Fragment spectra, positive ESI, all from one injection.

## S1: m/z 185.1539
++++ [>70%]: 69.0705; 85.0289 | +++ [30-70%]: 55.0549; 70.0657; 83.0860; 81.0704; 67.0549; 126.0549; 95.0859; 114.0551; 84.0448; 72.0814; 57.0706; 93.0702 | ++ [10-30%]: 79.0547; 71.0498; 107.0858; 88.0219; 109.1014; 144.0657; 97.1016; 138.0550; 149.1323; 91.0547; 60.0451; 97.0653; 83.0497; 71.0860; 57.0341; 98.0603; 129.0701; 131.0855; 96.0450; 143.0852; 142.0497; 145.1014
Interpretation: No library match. No formula scored well. Precursor loses 2 H2O to 149.1323. By mass alone: 109.1014 C8H13+, 97.1016 C7H13+, 97.0653 C6H9O+, 95.0859 C7H11+, 85.0289 C4H5O2+, 83.0860 C6H11+, 83.0497 C5H7O+, 81.0704 C6H9+, 71.0860 C5H11+, 71.0498 C4H7O+, 69.0705 C5H9+, 67.0549 C5H7+, 57.0706 C4H9+, 57.0341 C3H5O+, 55.0549 C4H7+. Elutes at 0.2 min.

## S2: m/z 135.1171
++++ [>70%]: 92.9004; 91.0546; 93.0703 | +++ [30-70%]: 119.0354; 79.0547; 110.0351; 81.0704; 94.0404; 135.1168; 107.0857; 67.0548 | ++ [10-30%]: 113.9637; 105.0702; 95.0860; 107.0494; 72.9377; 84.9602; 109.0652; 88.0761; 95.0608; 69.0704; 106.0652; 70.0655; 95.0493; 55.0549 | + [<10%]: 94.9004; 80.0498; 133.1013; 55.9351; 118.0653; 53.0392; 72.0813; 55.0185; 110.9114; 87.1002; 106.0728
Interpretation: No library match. No formula scored well. Precursor loses C2H4 to 107.0857, C3H6 to 93.0703, C4H8 to 79.0547, C5H8 to 67.0548. By mass alone: 133.1013 C10H13+, 107.0857 C8H11+, 105.0702 C8H9+, 95.0860 C7H11+, 93.0703 C7H9+, 91.0546 C7H7+, 81.0704 C6H9+, 79.0547 C6H7+, 69.0704 C5H9+, 67.0548 C5H7+, 55.0549 C4H7+, 53.0392 C4H5+. Possible markers: 91.0546 (benzyl or tropylium). Elutes at 0.2 min.

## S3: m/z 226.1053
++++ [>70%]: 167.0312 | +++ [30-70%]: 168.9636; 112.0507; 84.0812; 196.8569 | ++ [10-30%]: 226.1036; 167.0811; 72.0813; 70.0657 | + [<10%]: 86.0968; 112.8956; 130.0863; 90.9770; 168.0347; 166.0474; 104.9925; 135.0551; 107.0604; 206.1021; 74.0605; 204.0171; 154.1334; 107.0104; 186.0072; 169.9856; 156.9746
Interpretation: [M+Na]+ of C9H17NO4; best candidate, uncertain: Acetylcarnitine, CC(=O)OC(CC(=O)O)C[N+](C)(C)C. (p = 0.52). Elutes at 0.3 min.
Fragment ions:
  m/z 70.0657 C4H8N+
  m/z 72.0813 C4H10N+
  m/z 74.0605 C3H8NO+
  m/z 84.0812 C5H10N+
  m/z 86.0968 C5H12N+
  m/z 107.0104 C4H4NaO2+
  m/z 130.0863 C6H12NO2+ loss of C3H5NaO2
  m/z 166.0474 C6H9NNaO3+ loss of C3H8O
  m/z 167.0312 C6H8NaO4+ loss of C3H9N
  m/z 226.1036 C9H17NNaO4+ precursor
Chance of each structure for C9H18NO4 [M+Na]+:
  52% Acetylcarnitine, CC(=O)OC(CC(=O)O)C[N+](C)(C)C
  48% other

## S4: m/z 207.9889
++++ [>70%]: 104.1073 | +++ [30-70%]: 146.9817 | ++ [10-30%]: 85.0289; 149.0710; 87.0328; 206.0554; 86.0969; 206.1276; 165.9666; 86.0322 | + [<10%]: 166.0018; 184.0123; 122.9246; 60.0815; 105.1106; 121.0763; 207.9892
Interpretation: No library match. No formula scored well. Elutes at 0.3 min.

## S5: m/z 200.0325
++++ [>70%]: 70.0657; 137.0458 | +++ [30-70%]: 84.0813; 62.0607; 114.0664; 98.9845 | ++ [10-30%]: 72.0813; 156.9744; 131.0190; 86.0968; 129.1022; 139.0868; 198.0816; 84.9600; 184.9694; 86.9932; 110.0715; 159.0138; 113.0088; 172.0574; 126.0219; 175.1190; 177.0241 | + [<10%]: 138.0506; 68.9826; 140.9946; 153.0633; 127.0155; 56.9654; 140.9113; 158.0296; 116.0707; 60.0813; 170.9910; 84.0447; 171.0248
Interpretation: Best ion formula, uncertain: C6H11KNO4+. This ion alone may not settle the call. Elutes at 0.3 min.

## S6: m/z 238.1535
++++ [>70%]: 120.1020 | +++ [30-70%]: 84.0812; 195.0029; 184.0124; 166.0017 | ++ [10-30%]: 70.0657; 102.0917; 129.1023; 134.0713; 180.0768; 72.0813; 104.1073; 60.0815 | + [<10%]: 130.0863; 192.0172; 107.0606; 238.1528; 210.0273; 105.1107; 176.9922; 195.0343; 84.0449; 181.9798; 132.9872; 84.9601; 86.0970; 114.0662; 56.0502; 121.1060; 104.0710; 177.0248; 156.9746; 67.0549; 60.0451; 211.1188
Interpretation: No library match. No formula scored well. By mass alone: 134.0713 C7H8N3+, 120.1020 C5H14NO2+, 114.0662 C4H8N3O+, 107.0606 C6H7N2+, 104.1073 C5H14NO+, 104.0710 C4H10NO2+, 86.0970 C5H12N+, 84.0812 C5H10N+, 84.0449 C4H6NO+, 72.0813 C4H10N+, 70.0657 C4H8N+, 60.0815 C3H10N+, 56.0502 C3H6N+. Possible markers: 84.0812 (lysine or pipecolate immonium), 70.0657 (proline immonium). Elutes at 0.3 min.

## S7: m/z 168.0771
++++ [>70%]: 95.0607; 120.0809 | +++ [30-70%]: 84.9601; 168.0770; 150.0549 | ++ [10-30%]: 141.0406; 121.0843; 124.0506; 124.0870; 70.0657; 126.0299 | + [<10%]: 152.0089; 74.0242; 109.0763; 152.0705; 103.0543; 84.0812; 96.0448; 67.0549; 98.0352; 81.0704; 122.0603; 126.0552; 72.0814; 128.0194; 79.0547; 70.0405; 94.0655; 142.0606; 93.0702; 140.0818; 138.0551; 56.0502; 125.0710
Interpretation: Best structure, with high confidence: Spinacine, O=C(O)C1Cc2[nH]cnc2CN1 (C7H9N3O2, [M+H]+). Elutes at 0.4 min.

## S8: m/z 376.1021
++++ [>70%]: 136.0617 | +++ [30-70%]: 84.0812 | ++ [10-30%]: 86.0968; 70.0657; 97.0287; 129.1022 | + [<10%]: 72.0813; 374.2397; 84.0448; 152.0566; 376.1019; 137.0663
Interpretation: [M+H]+ of C12H18N5O7P; best candidate, uncertain: CCOP(=O)(O)OCC1OC(n2cnc3c(N)ncnc32)C(O)C1O. (p = 0.52). Elutes at 0.5 min.
Fragment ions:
  m/z 70.0657 C4H8N+
  m/z 72.0813 C4H10N+
  m/z 84.0448 C4H6NO+
  m/z 84.0812 C5H10N+
  m/z 86.0968 C5H12N+
  m/z 97.0287 C5H5O2+
  m/z 129.1022 C6H13N2O+
  m/z 376.1019 C12H19N5O7P+ precursor
Chance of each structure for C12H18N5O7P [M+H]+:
  52% CCOP(=O)(O)OCC1OC(n2cnc3c(N)ncnc32)C(O)C1O
  48% other

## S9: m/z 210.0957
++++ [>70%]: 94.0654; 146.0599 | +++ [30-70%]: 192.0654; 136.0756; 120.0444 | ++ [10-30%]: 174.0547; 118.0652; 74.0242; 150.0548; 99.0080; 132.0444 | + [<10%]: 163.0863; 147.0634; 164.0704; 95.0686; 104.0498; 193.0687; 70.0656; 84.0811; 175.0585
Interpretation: Best structure, with high confidence: Kynurenine, Nc1ccccc1C(=O)CC(N)C(=O)O (C10H12N2O3, [M+H]+). Likely class: Organooxygen compounds. The selected precursor is its M+1 isotope peak. (p = 0.93). Elutes at 0.6 min.

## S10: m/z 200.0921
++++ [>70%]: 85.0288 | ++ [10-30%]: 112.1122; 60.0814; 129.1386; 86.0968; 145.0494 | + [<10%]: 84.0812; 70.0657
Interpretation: Best ion formula, uncertain: C9H14NO4+. (p = 0.89). Elutes at 0.6 min.
Fragment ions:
  m/z 60.0814 C3H10N+
  m/z 70.0657 C4H8N+
  m/z 84.0812 C5H10N+
  m/z 85.0288 C4H5O2+
  m/z 86.0968 C5H12N+
  m/z 112.1122 C7H14N+ loss of C2O4
  m/z 145.0494 C6H9O4+ loss of C3H5N

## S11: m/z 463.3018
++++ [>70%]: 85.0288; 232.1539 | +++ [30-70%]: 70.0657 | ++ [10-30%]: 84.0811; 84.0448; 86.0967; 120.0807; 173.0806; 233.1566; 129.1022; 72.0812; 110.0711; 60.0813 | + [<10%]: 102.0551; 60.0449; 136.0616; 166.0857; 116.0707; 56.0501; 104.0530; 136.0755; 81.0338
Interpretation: Tentatively the lipid CAR 4:0 (C11H21NO4, [2M+H]+). This ion alone may not settle the call. (p = 0.56). Elutes at 0.6 min.
Fragment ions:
  m/z 56.0501 C3H6N+
  m/z 60.0449 C2H6NO+
  m/z 60.0813 C3H10N+
  m/z 70.0657 C4H8N+
  m/z 72.0812 C4H10N+
  m/z 81.0338 C5H5O+
  m/z 84.0448 C4H6NO+
  m/z 84.0811 C5H10N+
  m/z 85.0288 C4H5O2+
  m/z 86.0967 C5H12N+
  m/z 102.0551 C4H8NO2+
  m/z 116.0707 C5H10NO2+
  m/z 120.0807 C8H10N+
  m/z 129.1022 C6H13N2O+
  m/z 136.0616 C4H10NO4+
  m/z 136.0755 C8H10NO+
  m/z 166.0857 C9H12NO2+
  m/z 173.0806 C8H13O4+
  m/z 232.1539 C11H22NO4+

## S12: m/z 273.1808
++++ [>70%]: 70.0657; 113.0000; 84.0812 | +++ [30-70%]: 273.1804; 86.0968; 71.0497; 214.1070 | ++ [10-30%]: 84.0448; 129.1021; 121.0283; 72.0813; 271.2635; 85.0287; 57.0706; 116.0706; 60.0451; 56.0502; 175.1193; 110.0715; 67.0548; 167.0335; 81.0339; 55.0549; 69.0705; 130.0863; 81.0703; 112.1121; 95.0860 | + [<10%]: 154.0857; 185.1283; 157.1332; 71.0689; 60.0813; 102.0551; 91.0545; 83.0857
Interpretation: Best ion formula, uncertain: C13H25N2O4+. This ion alone may not settle the call. (p = 0.70). Elutes at 0.9 min.
Fragment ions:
  m/z 55.0549 C4H7+
  m/z 56.0502 C3H6N+
  m/z 57.0706 C4H9+
  m/z 60.0451 C2H6NO+
  m/z 60.0813 C3H10N+
  m/z 67.0548 C5H7+
  m/z 69.0705 C5H9+
  m/z 70.0657 C4H8N+
  m/z 71.0497 C4H7O+
  m/z 72.0813 C4H10N+
  m/z 81.0339 C5H5O+
  m/z 81.0703 C6H9+
  m/z 83.0857 C6H11+
  m/z 84.0448 C4H6NO+
  m/z 84.0812 C5H10N+
  m/z 85.0287 C4H5O2+
  m/z 86.0968 C5H12N+
  m/z 91.0545 C7H7+
  m/z 95.0860 C7H11+
  m/z 102.0551 C4H8NO2+
  m/z 112.1121 C7H14N+
  m/z 116.0706 C5H10NO2+
  m/z 121.0283 C7H5O2+
  m/z 129.1021 C6H13N2O+
  m/z 130.0863 C6H12NO2+
  m/z 154.0857 C8H12NO2+
  m/z 157.1332 C8H17N2O+
  m/z 185.1283 C9H17N2O2+ loss of C4H8O2
  m/z 214.1070 C10H16NO4+ loss of C3H9N
  m/z 273.1804 C13H25N2O4+ precursor

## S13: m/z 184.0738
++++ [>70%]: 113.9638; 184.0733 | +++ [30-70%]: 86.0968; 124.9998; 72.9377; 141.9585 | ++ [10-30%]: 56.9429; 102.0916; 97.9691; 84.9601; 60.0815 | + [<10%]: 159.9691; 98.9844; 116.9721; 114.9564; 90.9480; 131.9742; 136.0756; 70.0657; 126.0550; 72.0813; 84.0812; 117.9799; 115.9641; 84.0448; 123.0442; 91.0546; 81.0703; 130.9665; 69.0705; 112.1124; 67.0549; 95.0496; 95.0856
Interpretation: Composition C5H15NO4P+; not identified further. Some main peaks are unassigned, so the spectrum may be mixed. Elutes at 0.9 min.

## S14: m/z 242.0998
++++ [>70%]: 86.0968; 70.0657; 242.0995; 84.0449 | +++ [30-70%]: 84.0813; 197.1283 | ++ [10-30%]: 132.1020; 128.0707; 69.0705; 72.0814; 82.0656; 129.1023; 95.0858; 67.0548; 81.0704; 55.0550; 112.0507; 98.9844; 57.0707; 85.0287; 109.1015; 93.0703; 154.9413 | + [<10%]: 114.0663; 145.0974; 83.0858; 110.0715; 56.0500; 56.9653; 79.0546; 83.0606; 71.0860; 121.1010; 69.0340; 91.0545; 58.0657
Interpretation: C9H17NNaO5+; most likely C9H17NO5 as [M+Na]+. No structure assigned. Likely class: Carboxylic acids and derivatives. (p = 0.82). Elutes at 1.0 min.
Fragment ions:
  m/z 55.0550 C4H7+
  m/z 56.0500 C3H6N+
  m/z 57.0707 C4H9+
  m/z 58.0657 C3H8N+
  m/z 67.0548 C5H7+
  m/z 69.0340 C4H5O+
  m/z 69.0705 C5H9+
  m/z 70.0657 C4H8N+
  m/z 71.0860 C5H11+
  m/z 72.0814 C4H10N+
  m/z 79.0546 C6H7+
  m/z 81.0704 C6H9+
  m/z 82.0656 C5H8N+
  m/z 83.0858 C6H11+
  m/z 84.0449 C4H6NO+
  m/z 84.0813 C5H10N+
  m/z 85.0287 C4H5O2+
  m/z 86.0968 C5H12N+
  m/z 91.0545 C7H7+
  m/z 93.0703 C7H9+
  m/z 95.0858 C7H11+
  m/z 109.1015 C8H13+
  m/z 121.1010 C9H13+
  m/z 128.0707 C6H10NO2+
  m/z 132.1020 C6H14NO2+
  m/z 242.0995 C9H17NNaO5+ precursor
Chance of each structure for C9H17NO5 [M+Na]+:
  12% pantothenic acid, CC(C)(CO)C(O)C(=O)NCCC(=O)O
  5% 3-[(2,4-dihydroxy-4-methylpentanoyl)amino]propanoic acid, CC(C)(O)CC(O)C(=O)NCCC(=O)O
  83% other

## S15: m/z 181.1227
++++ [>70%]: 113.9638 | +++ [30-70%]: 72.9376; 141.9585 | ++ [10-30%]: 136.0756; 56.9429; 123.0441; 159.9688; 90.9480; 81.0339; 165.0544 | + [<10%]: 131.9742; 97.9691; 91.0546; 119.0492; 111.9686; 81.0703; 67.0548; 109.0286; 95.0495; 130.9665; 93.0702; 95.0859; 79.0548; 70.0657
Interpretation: Best ion formula, uncertain: C11H17O2+. The call may need more than this one scan. Some main peaks are unassigned, so the spectrum may be mixed. Elutes at 1.0 min.

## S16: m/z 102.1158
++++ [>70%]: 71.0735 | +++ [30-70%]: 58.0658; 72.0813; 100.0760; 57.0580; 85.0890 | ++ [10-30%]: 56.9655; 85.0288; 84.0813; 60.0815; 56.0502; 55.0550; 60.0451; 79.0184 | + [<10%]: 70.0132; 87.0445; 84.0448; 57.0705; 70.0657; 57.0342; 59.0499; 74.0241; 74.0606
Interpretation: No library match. No formula scored well. Precursor loses NH3 to 85.0890, CH5N to 71.0735, C2H7N to 57.0580. By mass alone: 72.0813 C4H10N+, 60.0815 C3H10N+, 58.0658 C3H8N+, 57.0705 C4H9+. Elutes at 1.0 min.

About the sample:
Source: Mus musculus
MS platform: Q Exactive Plus
Health: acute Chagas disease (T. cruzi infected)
Intestine segment position: C
Material: large intestine tissue
Time: 10 days of treatment
Treatment: carnitine
Project: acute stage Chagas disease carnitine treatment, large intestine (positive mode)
